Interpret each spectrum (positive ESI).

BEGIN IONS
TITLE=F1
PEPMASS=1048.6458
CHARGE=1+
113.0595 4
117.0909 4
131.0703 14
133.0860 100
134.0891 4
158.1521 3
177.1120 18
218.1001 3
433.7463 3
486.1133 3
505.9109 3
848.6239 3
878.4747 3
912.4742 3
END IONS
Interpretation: Small ions: 133.0860 C6H13O3+, 131.0703 C6H11O3+. Often a marker: 133.0860 (polyethylene glycol unit); isomers are possible. Retention time: 3.7 min.

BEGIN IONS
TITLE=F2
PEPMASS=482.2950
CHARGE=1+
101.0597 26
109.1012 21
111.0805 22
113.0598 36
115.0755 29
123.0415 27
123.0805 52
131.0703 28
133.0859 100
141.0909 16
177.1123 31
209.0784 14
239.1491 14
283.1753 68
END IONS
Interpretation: Small ions: 141.0909 C8H13O2+, 133.0859 C6H13O3+, 131.0703 C6H11O3+, 123.0805 C8H11O+, 115.0755 C6H11O2+, 113.0598 C6H9O2+, 111.0805 C7H11O+, 109.1012 C8H13+, 101.0597 C5H9O2+. Often a marker: 133.0859 (polyethylene glycol unit); isomers are possible. Retention time: 8.5 min.

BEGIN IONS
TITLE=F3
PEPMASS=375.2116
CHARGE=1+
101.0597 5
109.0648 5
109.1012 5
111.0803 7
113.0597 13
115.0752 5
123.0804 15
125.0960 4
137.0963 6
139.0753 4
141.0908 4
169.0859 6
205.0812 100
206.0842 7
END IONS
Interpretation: Small ions: 137.0963 C9H13O+, 123.0804 C8H11O+, 113.0597 C6H9O2+, 111.0803 C7H11O+, 109.1012 C8H13+, 101.0597 C5H9O2+. Retention time: 7.5 min.

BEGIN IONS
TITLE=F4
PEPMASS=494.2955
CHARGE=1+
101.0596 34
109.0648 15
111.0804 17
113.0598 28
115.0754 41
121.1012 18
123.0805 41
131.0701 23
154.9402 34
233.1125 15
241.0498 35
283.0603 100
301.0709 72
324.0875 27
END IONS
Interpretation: Small ions: 131.0701 C6H11O3+, 123.0805 C8H11O+, 121.1012 C9H13+, 115.0754 C6H11O2+, 113.0598 C6H9O2+, 111.0804 C7H11O+, 109.0648 C7H9O+, 101.0596 C5H9O2+. Retention time: 5.2 min.

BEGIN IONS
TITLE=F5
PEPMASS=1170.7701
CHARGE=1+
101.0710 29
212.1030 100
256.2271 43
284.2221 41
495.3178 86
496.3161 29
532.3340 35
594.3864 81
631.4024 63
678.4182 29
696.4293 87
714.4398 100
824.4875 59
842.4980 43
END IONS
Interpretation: Small ions: 101.0710 C4H9N2O+. Retention time: 8.1 min.

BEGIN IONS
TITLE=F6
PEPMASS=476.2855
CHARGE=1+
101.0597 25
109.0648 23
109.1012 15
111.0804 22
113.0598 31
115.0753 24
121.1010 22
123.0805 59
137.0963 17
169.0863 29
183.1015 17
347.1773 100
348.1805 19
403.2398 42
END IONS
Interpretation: Small ions: 169.0863 C9H13O3+, 137.0963 C9H13O+, 123.0805 C8H11O+, 121.1010 C9H13+, 115.0753 C6H11O2+, 113.0598 C6H9O2+, 111.0804 C7H11O+, 109.1012 C8H13+, 109.0648 C7H9O+, 101.0597 C5H9O2+. Retention time: 8.9 min.

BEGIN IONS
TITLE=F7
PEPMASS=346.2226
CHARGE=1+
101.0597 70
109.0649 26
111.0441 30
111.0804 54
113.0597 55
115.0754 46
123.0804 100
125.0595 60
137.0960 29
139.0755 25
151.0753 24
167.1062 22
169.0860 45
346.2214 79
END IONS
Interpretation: Ion formula probably C17H32NO6+. The call may need more than this one scan. Retention time: 9.0 min.
Peak assignments: 101.0597 = C5H9O2+ | 109.0649 = C7H9O+ | 111.0441 = C6H7O2+ | 111.0804 = C7H11O+ | 113.0597 = C6H9O2+ | 115.0754 = C6H11O2+ | 123.0804 = C8H11O+ | 125.0595 = C7H9O2+ | 137.0960 = C9H13O+ | 139.0755 = C8H11O2+ | 151.0753 = C9H11O2+ | 167.1062 = C10H15O2+ | 169.0860 = C9H13O3+ | 346.2214 = precursor

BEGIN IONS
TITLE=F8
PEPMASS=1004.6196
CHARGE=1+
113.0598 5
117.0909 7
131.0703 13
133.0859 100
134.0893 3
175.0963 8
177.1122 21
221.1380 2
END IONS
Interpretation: Ion C44H94NO23+, likely [M+NH4]+ of C44H90O23; structure open. Retention time: 3.7 min.
Peak assignments: 113.0598 = C6H9O2+ | 117.0909 = C6H13O2+ | 131.0703 = C6H11O3+ | 133.0859 = C6H13O3+ | 175.0963 = C8H15O4+ | 177.1122 = C8H17O4+
Ranked candidates for C44H90O23 [M+NH4]+: OCCOCCOCCOCCOCCOCCOCCOCCOCCOCCOCCOCCOCCOCCOCCOCCOCCOCCOCCOCCOCCOCCO, p=46% | none of these, p=54%

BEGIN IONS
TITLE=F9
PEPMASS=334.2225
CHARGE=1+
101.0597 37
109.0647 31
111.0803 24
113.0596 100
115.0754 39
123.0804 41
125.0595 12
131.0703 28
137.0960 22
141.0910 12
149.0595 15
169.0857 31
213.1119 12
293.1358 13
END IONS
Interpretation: Ion C16H32NO6+, likely [M+NH4]+ of C16H28O6; structure open. Retention time: 6.5 min.
Peak assignments: 101.0597 = C5H9O2+ | 109.0647 = C7H9O+ | 111.0803 = C7H11O+ | 113.0596 = C6H9O2+ | 115.0754 = C6H11O2+ | 123.0804 = C8H11O+ | 125.0595 = C7H9O2+ | 131.0703 = C6H11O3+ | 137.0960 = C9H13O+ | 141.0910 = C8H13O2+ | 149.0595 = C9H9O2+ | 169.0857 = C9H13O3+

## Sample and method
Sample origin: Pseudomonas sp. OV286
Instrument: Q Exactive
Medium: R2A
Strain: Pseudomonas sp. OV286
Extract: methanol-water (1:1)
Material: culture supernatant
Method: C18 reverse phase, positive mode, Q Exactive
Dataset: Populus trees 153 microbial isolates
